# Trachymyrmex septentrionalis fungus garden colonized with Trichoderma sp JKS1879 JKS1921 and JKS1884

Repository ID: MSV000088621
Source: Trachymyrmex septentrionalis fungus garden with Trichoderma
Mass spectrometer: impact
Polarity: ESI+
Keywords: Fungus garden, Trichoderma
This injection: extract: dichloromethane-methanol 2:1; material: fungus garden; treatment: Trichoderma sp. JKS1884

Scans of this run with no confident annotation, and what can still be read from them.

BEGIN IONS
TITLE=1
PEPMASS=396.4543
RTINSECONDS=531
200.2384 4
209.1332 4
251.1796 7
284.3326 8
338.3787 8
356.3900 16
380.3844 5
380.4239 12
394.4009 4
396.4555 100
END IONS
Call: Best ion formula, uncertain: C27H58N+. This scan alone may not settle the call.

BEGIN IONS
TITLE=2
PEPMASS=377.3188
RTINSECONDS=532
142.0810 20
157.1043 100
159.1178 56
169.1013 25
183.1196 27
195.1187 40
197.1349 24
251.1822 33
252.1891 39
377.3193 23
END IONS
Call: Best ion formula, uncertain: C28H41+. This scan alone may not settle the call.

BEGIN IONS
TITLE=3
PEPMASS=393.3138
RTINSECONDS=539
134.0992 10
183.1206 6
197.1342 5 C15H17+ (loss of C13H24O)
227.1446 5 C16H19O+ (loss of C12H22)
253.1594 14 C18H21O+ (loss of C10H20)
267.1749 10 C19H23O+ (loss of C9H18)
268.1825 100 C19H24O+•
269.1861 18
323.2533 4
393.3144 32 C28H41O+ (precursor)
END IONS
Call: Best ion formula, uncertain: C28H41O+. This scan alone may not settle the call.
Possible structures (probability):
18% Ergosta-4,6,8(14),22-tetraen-3-one, CC(C)C(C)C=CC(C)C1CCC2=C3C=CC4=CC(=O)CCC4(C)C3CCC21C as [M+H]+
15% Ergosterol peroxide, CC(C)C(C)C=CC(C)C1CCC2C1(C)CCC1C23C=CC2(CC(O)CCC12C)OO3 as [M+H-2H2O]+
67% not listed

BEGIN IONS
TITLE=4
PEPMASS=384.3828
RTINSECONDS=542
156.1774 10
212.2363 14
240.2718 14 C16H34N+ (loss of C8H16O2)
280.2968 17
296.2953 100 C19H38NO+ (loss of C5H12O)
297.2950 20
298.3058 11
338.3779 39 C23H48N+ (loss of CH2O2)
339.3794 17
382.4366 64
END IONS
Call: Ion formula C24H50NO2+; adduct and structure open. This scan alone may not settle the call.
Possible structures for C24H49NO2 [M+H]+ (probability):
4% 2-(11-methyldodecylamino)undecanoic acid, CCCCCCCCCC(NCCCCCCCCCCC(C)C)C(=O)O
4% 2-(dodecylamino)dodecanoic acid, CCCCCCCCCCCCNC(CCCCCCCCCC)C(=O)O
3% 2-(octadecylamino)hexanoic acid, CCCCCCCCCCCCCCCCCCNC(CCCC)C(=O)O
89% not listed

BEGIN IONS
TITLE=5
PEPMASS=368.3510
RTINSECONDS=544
282.3153 100 C19H40N+ (loss of C4H6O2)
283.3177 24
326.3400 19
327.3426 4
END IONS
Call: Best ion formula, uncertain: C23H46NO2+. This scan alone may not settle the call.

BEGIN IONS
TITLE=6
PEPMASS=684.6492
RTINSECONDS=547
252.2678 13
264.2692 41 C18H34N+
265.2540 20 C18H33O+
282.2792 100 C18H36NO+
283.2823 19
300.2893 41 C18H38NO2+
301.2926 8
648.6326 12 C42H82NO3+ (loss of 2 H2O)
666.6388 41 C42H84NO4+ (loss of H2O)
667.6407 17
END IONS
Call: A weak lead: Cer 42:0;O4, C42H85NO5, [M+H]+.

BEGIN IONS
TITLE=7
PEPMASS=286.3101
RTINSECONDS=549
156.1432 8
198.2230 21 C13H28N+ (loss of C5H12O)
199.2250 10
216.2299 28
240.2679 8
254.2851 100 C17H36N+ (loss of CH4O)
255.2859 26
284.2926 9
284.3282 8
286.3065 11
END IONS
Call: C18H40NO+; most likely C18H39NO as [M+H]+. No structure assigned. This scan alone may not settle the call.

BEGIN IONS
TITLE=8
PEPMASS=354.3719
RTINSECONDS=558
312.3630 1 C21H46N+ (loss of C2H2O)
352.3540 1
354.3723 100 C23H48NO+ (precursor)
END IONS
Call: C23H48NO+; most likely C23H47NO as [M+H]+. No structure assigned.
Possible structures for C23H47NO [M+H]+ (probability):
14% CCCCCCCCCCCCCCCCCCCCCNC(C)=O (in silico)
7% N-icosyl-N-methylacetamide, CCCCCCCCCCCCCCCCCCCCN(C)C(C)=O
79% not listed

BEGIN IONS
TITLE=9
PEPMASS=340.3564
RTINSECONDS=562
97.1068 1
98.1051 1
238.2515 1
280.2971 1
294.3152 1 C20H40N+ (loss of C2H6O)
322.3464 15 C22H44N+ (loss of H2O)
323.3488 3
338.3423 1
340.3572 100 C22H46NO+ (precursor)
END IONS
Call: C22H46NO+; most likely C22H45NO as [M+H]+. No structure assigned.
Possible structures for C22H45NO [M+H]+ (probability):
28% 2-[[(Z)-icos-11-enyl]amino]ethanol, CCCCCCCCC=CCCCCCCCCCCNCCO
6% 3-(nonadec-1-enylamino)propan-1-ol, CCCCCCCCCCCCCCCCCC=CNCCCO
3% CCCCCCCCCCCCCCCCC1CCC(O)C(C)N1 (in silico)
63% not listed

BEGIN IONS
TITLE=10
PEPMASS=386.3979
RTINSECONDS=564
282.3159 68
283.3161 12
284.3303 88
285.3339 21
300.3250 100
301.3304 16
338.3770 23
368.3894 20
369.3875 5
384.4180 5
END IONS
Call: Best ion formula, uncertain: C24H52NO2+. This ion alone may not settle the call.

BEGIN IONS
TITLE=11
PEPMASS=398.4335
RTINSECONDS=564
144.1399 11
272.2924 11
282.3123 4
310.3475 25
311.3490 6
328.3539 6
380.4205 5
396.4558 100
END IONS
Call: Best ion formula, uncertain: C26H56NO+. Some main peaks are unassigned, so the spectrum may be mixed.

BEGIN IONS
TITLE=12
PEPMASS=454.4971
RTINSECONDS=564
282.3212 5
300.3258 100 C19H42NO+ (loss of C11H22)
301.3281 23
338.3788 4 C23H48N+ (loss of C7H16O)
452.5192 29
END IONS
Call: Best ion formula, uncertain: C30H64NO+.

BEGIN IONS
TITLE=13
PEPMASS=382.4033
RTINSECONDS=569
282.3162 7 C19H40N+ (loss of C6H12O)
283.3170 2
296.3282 2
322.3423 4
338.3764 10
340.3570 36 C22H46NO+ (loss of C3H6)
340.3921 13
341.3625 8
380.3982 2
382.4031 100 C25H52NO+ (precursor)
END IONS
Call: Ion formula C25H52NO+; adduct and structure open. This scan alone may not settle the call.

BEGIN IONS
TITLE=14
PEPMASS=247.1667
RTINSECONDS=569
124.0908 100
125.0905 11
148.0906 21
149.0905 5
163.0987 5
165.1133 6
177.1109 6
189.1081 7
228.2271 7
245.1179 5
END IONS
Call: Best ion formula, uncertain: C12H19N6+. This spectrum alone may not be enough to confirm it. Some main peaks are unassigned, so the spectrum may be mixed.

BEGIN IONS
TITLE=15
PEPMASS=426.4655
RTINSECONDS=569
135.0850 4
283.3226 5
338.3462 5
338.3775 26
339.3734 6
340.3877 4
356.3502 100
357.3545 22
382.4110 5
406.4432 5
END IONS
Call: Best ion formula, uncertain: C28H60NO+. This scan alone may not settle the call. Some main peaks are unassigned, so the spectrum may be mixed.

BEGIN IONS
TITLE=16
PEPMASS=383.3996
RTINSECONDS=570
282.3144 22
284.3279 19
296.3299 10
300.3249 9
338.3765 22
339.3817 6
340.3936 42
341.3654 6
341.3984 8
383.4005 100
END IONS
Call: Best ion formula, uncertain: C24H51N2O+. This scan alone may not settle the call.

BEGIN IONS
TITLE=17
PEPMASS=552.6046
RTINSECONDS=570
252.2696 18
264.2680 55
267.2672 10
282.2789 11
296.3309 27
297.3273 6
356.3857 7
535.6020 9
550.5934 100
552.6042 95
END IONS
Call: Formula candidates: C37H78NO+ 0.54. Top candidate: [M+H]+ of C37H77NO. If C37H78NO+: assigned ions: 296.3309 C20H42N+, 252.2696 C17H34N+.

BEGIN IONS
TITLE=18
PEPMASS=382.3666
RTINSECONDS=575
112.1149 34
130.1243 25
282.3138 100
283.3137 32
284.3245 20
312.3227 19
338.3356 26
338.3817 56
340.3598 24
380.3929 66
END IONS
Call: Best ion formula, uncertain: C24H48NO2+.

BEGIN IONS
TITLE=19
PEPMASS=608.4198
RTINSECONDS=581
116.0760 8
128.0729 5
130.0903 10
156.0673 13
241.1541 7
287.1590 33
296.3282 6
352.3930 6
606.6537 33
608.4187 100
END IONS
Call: Best ion formula, uncertain: C36H60NNaO3P+. This ion alone may not settle the call.

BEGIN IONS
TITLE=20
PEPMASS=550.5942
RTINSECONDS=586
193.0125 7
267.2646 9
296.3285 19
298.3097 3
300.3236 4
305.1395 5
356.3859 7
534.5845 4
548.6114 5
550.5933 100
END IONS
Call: Best ion formula, uncertain: C37H76NO+. This scan alone may not settle the call.

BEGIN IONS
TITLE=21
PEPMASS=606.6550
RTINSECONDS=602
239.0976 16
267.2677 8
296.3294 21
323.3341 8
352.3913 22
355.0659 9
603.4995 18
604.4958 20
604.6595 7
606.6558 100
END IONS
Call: Likely siloxane background ion. This scan alone may not settle the call.

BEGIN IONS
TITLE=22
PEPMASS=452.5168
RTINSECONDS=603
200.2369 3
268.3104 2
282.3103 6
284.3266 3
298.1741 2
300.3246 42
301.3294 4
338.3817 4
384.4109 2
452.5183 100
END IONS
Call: Best ion formula, uncertain: C31H66N+.

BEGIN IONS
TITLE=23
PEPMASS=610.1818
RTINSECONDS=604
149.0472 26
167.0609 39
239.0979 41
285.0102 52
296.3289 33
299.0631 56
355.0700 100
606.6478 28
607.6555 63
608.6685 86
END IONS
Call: Likely siloxane background ion. This scan alone may not settle the call.

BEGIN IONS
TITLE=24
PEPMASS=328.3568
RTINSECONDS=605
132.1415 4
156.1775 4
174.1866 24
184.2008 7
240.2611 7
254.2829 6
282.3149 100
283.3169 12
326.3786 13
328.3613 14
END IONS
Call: Formula candidates: C21H46NO+ 0.45. Small ions: 174.1866 C10H24NO+.

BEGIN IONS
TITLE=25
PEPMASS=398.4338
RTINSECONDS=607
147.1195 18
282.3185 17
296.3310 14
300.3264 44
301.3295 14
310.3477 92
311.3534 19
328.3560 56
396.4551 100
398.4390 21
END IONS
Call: Best ion formula, uncertain: C26H56NO+. This scan alone may not settle the call.

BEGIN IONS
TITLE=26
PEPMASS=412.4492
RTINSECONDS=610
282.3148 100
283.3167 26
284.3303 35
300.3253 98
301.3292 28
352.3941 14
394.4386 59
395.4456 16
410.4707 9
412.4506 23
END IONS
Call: Best ion formula, uncertain: C27H58NO+. This scan alone may not settle the call.

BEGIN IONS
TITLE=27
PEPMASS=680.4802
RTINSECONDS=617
439.2045 19 C26H32O4P+
440.2086 7
495.2650 100 C30H40O4P+ (loss of C12H27N)
496.2658 31
551.3265 92
552.3308 32
607.3898 67 C38H56O4P+ (loss of C4H11N)
608.3937 23
663.4569 26 C42H64O4P+ (loss of NH3)
664.4659 11 C42H65O4P+•
END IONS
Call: Best ion formula, uncertain: C42H67NO4P+. Class: Organic phosphoric acids and derivatives.

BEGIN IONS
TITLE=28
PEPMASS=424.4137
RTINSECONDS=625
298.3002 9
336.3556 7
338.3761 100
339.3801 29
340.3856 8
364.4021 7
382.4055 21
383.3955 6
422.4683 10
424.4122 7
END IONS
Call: Best ion formula, uncertain: C27H54NO2+. This scan alone may not settle the call.

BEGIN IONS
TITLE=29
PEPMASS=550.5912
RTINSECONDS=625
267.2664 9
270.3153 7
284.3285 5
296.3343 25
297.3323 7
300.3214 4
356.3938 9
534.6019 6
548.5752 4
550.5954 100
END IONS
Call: Best ion formula, uncertain: C37H76NO+. This scan alone may not settle the call.

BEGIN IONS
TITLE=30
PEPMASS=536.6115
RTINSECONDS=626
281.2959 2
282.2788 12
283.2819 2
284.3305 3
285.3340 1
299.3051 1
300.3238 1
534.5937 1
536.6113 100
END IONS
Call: Best ion formula, uncertain: C37H78N+.

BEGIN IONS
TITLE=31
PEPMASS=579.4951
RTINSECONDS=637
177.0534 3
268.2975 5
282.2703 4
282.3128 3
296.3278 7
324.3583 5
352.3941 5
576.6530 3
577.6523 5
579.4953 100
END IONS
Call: Best ion formula, uncertain: C34H68NaO5+. This ion alone may not settle the call.

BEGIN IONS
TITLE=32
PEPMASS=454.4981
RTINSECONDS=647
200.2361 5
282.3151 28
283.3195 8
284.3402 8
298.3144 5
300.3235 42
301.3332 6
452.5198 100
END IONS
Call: Best ion formula, uncertain: C30H64NO+. This scan alone may not settle the call.

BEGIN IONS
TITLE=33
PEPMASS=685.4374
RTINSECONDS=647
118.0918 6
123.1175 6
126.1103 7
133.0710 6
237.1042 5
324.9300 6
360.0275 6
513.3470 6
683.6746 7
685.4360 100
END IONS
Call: Likely siloxane background ion. This scan alone may not settle the call.

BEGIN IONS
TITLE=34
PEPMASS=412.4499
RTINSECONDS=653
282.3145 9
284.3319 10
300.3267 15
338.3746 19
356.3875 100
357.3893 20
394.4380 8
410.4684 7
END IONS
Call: Ion formula C27H58NO+; adduct and structure open. This scan alone may not settle the call.
